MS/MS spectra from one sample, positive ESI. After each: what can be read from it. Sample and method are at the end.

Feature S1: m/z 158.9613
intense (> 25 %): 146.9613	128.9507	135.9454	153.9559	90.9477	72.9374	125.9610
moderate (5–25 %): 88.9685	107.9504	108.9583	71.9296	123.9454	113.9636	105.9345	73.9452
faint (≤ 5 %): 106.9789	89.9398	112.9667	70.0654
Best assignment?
Reads as inorganic or metal-containing ion. Eluted at 401 s.

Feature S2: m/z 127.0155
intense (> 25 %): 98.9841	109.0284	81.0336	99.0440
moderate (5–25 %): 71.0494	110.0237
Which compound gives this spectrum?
[M+H]+ of C2H7O4P, probably Ethyl dihydrogen phosphate, CCOP(=O)(O)O. Eluted at 399 s.

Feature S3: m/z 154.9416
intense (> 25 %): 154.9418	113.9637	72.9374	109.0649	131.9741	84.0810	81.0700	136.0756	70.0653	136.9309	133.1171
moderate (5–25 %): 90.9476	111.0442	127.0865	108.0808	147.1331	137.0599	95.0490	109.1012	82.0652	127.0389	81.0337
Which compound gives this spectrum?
Neutral losses: H2O to 136.9309. Eluted at 400 s.

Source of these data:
Organism or sample type: Solanum lycopersicum
Acquired on: Q Exactive
Sample: method: Scherzo column, positive ESI, Q Exactive; extract: methanol-water (1:1); time: 1 days post planting; material: Seedling
Dataset: Tomato Endophyte Positive Mode
Repository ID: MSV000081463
